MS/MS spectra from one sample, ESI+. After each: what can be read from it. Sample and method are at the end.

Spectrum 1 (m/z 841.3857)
129.0670 (51), 161.1278 (59, C7H17N2O2+), 197.1292 (49), 279.2108 (122, C21H27+), 339.2378 (127), 541.2698 (78), 719.3608 (67), 721.3349 (123), 722.3285 (51), 779.3871 (91, C40H52N8NaO7+ (loss of CH2O3)), 780.3920 (50), 781.3619 (278, C39H50N8NaO8+ (loss of C2H4O2)), 782.3672 (150), 838.3862 (52), 838.5108 (86), 839.4025 (330), 839.5062 (44), 841.3809 (999, C41H54N8NaO10+ (precursor))
Annotation?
Tentative composition C41H54N8NaO10+. This scan alone may not settle the call. (p = 0.79). Observed at 5.9 min.

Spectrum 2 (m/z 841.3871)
141.0657 (43, C6H9N2O2+), 145.0979 (41), 166.0876 (73), 195.1196 (65), 279.2117 (153), 297.2502 (52), 437.2592 (45), 502.2991 (55), 601.2918 (89), 661.3128 (67), 721.3381 (109), 781.3690 (224, C41H49N8O8+ (loss of H5NaO2)), 782.3702 (70), 837.3955 (67), 837.5100 (48), 838.4240 (52), 839.4029 (258), 841.3837 (999, C41H54N8NaO10+ (precursor))
Which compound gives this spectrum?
Tentative composition C41H54N8NaO10+. This scan alone may not settle the call. (p = 0.79). Observed at 6.0 min.

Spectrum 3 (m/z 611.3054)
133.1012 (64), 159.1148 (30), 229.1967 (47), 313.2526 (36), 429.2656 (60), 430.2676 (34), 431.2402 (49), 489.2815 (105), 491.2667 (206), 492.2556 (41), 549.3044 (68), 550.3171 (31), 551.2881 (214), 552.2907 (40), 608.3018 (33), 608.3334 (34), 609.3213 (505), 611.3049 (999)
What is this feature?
Tentative composition C29H48NaO12+. This scan alone may not settle the call. Observed at 5.9 min.

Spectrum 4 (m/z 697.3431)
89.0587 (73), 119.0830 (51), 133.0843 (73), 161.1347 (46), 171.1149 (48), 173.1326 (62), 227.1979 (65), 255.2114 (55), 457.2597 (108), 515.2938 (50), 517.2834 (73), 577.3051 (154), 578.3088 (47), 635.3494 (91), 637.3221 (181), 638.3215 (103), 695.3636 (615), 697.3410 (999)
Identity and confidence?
Tentative composition C33H54NaO14+. This scan alone may not settle the call. Observed at 6.0 min.

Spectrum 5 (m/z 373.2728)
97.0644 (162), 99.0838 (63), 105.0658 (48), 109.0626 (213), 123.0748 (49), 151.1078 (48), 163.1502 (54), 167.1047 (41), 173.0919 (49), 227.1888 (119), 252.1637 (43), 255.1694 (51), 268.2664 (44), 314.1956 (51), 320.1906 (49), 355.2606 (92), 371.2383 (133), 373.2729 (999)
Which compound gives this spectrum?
Tentative composition C24H37O3+. Observed at 5.9 min.

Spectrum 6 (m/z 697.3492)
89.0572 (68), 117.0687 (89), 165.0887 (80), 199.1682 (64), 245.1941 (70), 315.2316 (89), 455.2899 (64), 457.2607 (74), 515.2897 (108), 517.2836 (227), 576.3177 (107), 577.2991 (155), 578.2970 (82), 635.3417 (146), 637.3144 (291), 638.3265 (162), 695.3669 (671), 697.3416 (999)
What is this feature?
Mass differences fit C6H12O6 to 517.2836. Observed at 6.0 min.

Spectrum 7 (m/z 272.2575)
87.0423 (48), 109.1010 (91, C8H13+ (loss of C8H21NO2)), 173.0688 (63), 199.1586 (87), 212.2336 (260), 230.1443 (53), 230.2034 (67), 230.2477 (859, C14H32NO+ (loss of C2H2O)), 231.2492 (258), 252.1896 (55), 272.2592 (999, C16H34NO2+ (precursor))
Best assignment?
Composition C16H34NO2+; not identified further. This scan alone may not settle the call. (p = 0.94). Observed at 6.0 min.

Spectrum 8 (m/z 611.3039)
89.0624 (35), 133.0929 (42), 145.0980 (45), 147.1156 (67, C11H15+), 159.1182 (53), 229.1930 (125), 371.2200 (61, C21H32NaO4+), 431.2362 (173), 489.2830 (102), 491.2628 (218), 492.2688 (72), 493.2640 (52), 549.3036 (144, C28H46NaO9+ (loss of CH2O3)), 551.2874 (355, C29H43O10+ (loss of H5NaO2)), 552.2838 (152), 553.2792 (47), 609.3262 (259), 611.3018 (999, C29H48NaO12+ (precursor))
What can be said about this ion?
Tentative composition C29H48NaO12+. This scan alone may not settle the call. (p = 0.79). Observed at 5.9 min.

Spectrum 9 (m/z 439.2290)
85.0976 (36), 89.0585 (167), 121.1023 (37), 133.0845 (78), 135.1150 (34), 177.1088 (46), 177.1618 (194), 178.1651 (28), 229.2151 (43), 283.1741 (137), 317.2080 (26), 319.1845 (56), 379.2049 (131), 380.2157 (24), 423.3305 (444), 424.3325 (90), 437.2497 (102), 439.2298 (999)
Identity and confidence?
C21H36NaO8+; most likely C21H36O8 as [M+Na]+. No structure assigned. Observed at 5.9 min.

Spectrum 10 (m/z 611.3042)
133.0818 (29), 145.1025 (40), 159.1146 (36), 229.1937 (87, C17H25+), 371.2218 (122), 431.2438 (100), 432.2370 (29), 489.2846 (57, C28H41O7+ (loss of CH7NaO5)), 490.2839 (29), 491.2630 (155), 492.2618 (56), 549.3005 (35, C28H46NaO9+ (loss of CH2O3)), 550.3058 (38), 551.2857 (300, C29H43O10+ (loss of H5NaO2)), 552.2864 (109), 608.3151 (37), 609.3221 (170), 611.3047 (999, C29H48NaO12+ (precursor))
Identity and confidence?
Tentative composition C29H48NaO12+. This scan alone may not settle the call. (p = 0.81). Observed at 5.9 min.

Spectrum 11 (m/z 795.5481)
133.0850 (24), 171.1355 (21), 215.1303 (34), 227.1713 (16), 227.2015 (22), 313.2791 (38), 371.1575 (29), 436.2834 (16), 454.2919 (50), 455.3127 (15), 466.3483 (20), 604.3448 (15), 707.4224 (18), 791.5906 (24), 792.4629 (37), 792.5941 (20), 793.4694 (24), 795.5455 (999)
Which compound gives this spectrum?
Tentative composition C39H80NaO14+. Another ion of the same compound would help confirm this. Observed at 5.8 min.

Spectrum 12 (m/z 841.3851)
133.0863 (54), 145.1022 (101), 183.1154 (52, C14H15+), 279.2108 (95, C21H27+), 339.2356 (115), 502.2980 (81), 531.1596 (45), 601.2922 (90), 661.3209 (55, C35H42N8NaO4+ (loss of C6H12O6)), 721.3470 (126), 721.3849 (96), 779.3799 (74), 781.3642 (282), 782.3638 (130, C40H51N6NaO9+•), 838.0197 (46), 839.4028 (219), 839.4885 (64), 841.3864 (999, C41H54N8NaO10+ (precursor))
Best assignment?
Tentative composition C41H54N8NaO10+. This scan alone may not settle the call. (p = 0.79). Observed at 5.9 min.

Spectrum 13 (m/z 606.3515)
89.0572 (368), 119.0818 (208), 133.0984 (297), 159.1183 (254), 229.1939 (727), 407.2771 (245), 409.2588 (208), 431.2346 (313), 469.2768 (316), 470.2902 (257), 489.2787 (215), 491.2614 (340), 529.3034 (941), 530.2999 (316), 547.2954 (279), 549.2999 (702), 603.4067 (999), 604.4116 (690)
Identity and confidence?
Tentative composition C29H52NO12+. This scan alone may not settle the call. Observed at 5.9 min.

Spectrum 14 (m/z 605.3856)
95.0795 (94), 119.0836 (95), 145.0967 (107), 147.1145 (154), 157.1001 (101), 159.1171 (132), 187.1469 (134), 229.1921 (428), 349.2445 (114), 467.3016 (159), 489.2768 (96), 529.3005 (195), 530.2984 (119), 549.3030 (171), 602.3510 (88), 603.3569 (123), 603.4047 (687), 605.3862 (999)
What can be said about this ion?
Tentative composition C29H58NaO11+. Another ion of the same compound would help confirm this. Observed at 5.9 min.

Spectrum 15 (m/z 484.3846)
89.0590 (693, C4H9O2+), 117.0880 (69), 133.0860 (439), 153.0418 (44), 177.1108 (238), 229.2180 (181), 239.1524 (52), 273.2355 (101), 283.1777 (73), 327.2017 (345, C14H31O8+ (loss of C10H23N)), 328.1982 (53), 379.3050 (57, C20H43O6+ (loss of C4H11NO2)), 423.3386 (56), 467.3009 (50), 467.3563 (999, C24H51O8+ (loss of NH3)), 468.3594 (372), 469.3498 (56), 484.3836 (993, C24H54NO8+ (precursor))
What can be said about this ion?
[M+NH4]+ of C24H50O8; a weak lead is CCCCCCCCCCOCCOCCOCCOCCOCCOCCOCCO or something close to it. (p = 0.56). Observed at 5.9 min.
Possible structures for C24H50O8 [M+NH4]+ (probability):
- 0.56 CCCCCCCCCCOCCOCCOCCOCCOCCOCCOCCO
- 0.06 CC(C)CCCCCCCOCCOCCOCCOCCOCCOCCOCCO
- 0.38 other

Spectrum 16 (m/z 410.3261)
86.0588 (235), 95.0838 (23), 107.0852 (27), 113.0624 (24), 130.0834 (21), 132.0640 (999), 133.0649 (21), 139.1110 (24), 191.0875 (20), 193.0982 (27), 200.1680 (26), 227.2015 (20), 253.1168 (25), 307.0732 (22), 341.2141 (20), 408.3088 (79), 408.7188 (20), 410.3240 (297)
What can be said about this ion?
Tentative composition C24H44NO4+. This scan alone may not settle the call. Some main peaks are unassigned, so the spectrum may be mixed. Observed at 5.9 min.

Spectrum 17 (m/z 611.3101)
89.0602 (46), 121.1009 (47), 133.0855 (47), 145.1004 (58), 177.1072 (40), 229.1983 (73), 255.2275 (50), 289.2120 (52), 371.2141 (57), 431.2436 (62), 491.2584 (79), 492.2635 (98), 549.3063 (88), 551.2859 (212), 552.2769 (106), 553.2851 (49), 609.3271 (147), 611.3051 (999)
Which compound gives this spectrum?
Mass differences fit C2H4O2 to 551.2859, C6H12O6 to 431.2436. By mass alone: 145.1004 C11H13+, 121.1009 C9H13+, 89.0602 C4H9O2+. Often a marker: 89.0602 (polyethylene glycol unit); isomers are possible. Observed at 6.0 min.

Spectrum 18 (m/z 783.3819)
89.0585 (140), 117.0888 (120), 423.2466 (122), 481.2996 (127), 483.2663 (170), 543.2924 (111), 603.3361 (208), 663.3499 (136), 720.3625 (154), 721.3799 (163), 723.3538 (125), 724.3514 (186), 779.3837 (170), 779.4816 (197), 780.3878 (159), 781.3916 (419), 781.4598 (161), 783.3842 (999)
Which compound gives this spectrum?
By mass alone: 89.0585 C4H9O2+. Often a marker: 89.0585 (polyethylene glycol unit); isomers are possible. Observed at 6.0 min.

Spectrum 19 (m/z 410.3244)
84.0779 (46), 86.0588 (240, C4H8NO+), 99.0778 (47), 104.0697 (143, C4H10NO2+), 114.0893 (47), 132.0418 (69), 132.0646 (999, C5H10NO3+), 133.0667 (107), 138.8896 (44), 149.1284 (50), 153.1260 (52), 155.0574 (52), 172.0619 (41), 227.1975 (92), 291.1916 (64), 311.1402 (44), 364.3229 (58), 410.3251 (243, C24H44NO4+ (precursor))
What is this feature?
Tentative composition C24H44NO4+. This scan alone may not settle the call. (p = 0.64). Observed at 5.9 min.

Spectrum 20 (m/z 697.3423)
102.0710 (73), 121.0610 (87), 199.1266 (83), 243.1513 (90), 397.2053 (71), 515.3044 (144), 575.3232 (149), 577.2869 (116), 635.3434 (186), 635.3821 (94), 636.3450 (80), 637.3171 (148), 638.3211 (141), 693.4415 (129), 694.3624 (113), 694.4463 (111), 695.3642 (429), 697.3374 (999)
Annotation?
Tentative composition C33H54NaO14+. This scan alone may not settle the call. Observed at 5.9 min.

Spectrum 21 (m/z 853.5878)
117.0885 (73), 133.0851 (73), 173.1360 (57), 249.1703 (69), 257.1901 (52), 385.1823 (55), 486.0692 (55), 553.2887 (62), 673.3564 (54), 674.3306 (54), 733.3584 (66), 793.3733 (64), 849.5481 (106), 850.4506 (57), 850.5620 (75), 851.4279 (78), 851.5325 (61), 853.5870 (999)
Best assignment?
Tentative composition C42H86NaO15+. Another ion of the same compound would help confirm this. Observed at 6.0 min.

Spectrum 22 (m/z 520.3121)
83.0822 (188), 121.0999 (239), 133.0863 (282), 133.1006 (415, C10H13+), 147.1138 (241), 161.1325 (191, C12H17+), 203.1789 (999, C15H23+), 263.2010 (391, C17H27O2+), 279.2314 (140, C18H31O2+), 323.2208 (350, C19H31O4+ (loss of C6H15NO6)), 345.2057 (169), 383.2448 (649, C24H33NO3+•), 401.2251 (152), 403.2433 (179), 443.2625 (680, C23H39O8+ (loss of C2H7NO2)), 444.2628 (236), 445.2747 (145), 463.2670 (210)
What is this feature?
Composition C25H46NO10+; not identified further. This scan alone may not settle the call. (p = 0.92). Observed at 5.8 min.

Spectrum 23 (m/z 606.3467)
89.0565 (212), 131.0843 (286, C10H11+), 133.0990 (286), 134.0884 (292), 145.1006 (334, C11H13+), 149.0982 (212), 149.1302 (199), 159.1179 (212), 173.1313 (344, C13H17+), 229.1939 (816, C17H25+), 289.2154 (469, C19H29O2+), 469.2772 (337, C25H41O8+ (loss of C4H11NO4)), 489.2828 (218, C28H41O7+ (loss of CH11NO5)), 491.2489 (247, C23H39O11+ (loss of C6H13NO)), 529.3018 (999, C27H45O10+ (loss of C2H7NO2)), 549.3030 (283), 603.4081 (469), 604.4067 (202)
Best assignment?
Tentative composition C29H52NO12+. This scan alone may not settle the call. (p = 0.80). Observed at 6.0 min.

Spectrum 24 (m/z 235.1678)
123.0424 (22), 137.1247 (19), 179.1065 (146, C11H15O2+ (loss of C4H8)), 180.1083 (27), 211.9431 (23), 217.1092 (14), 217.7837 (35), 219.1307 (14), 235.1677 (999, C15H23O2+ (precursor))
What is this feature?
C15H23O2+; most likely C15H22O2 as [M+H]+. No structure assigned. This scan alone may not settle the call. (p = 0.82). Observed at 5.9 min.

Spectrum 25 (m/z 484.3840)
83.0837 (43), 85.0995 (121), 89.0581 (391), 133.0853 (524), 134.0869 (49), 177.1071 (127), 221.1369 (80, C10H21O5+), 229.2169 (51, C14H29O2+), 239.1481 (76, C10H23O6+), 273.2443 (58), 327.2009 (425, C14H31O8+ (loss of C10H23N)), 328.2015 (79), 340.2934 (61), 371.0367 (41), 467.3122 (54), 467.3575 (999, C24H51O8+ (loss of NH3)), 468.3580 (195), 484.3820 (923, C24H54NO8+ (precursor))
What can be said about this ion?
C24H54NO8+; most likely C24H50O8 as [M+NH4]+. No structure assigned. This scan alone may not settle the call. (p = 0.70). Observed at 5.8 min.
Possible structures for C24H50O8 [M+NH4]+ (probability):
- 0.24 CCCCCCCCCCOCCOCCOCCOCCOCCOCCOCCO
- 0.04 CCCCCCCCCCC(O)COCCOCCOCCOCCOCCOCCO
- 0.03 CCCCCC(CCCC)OCCOCCOCCOCCOCCOCCOCCO
- 0.69 other

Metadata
Organism: Homo sapiens
Instrument: maXis
Study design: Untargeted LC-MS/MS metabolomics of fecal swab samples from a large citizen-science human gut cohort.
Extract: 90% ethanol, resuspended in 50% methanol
Clinical group: unhealthy (not otherwise specified)
Material: feces
Study: AmericanGut3K dataset
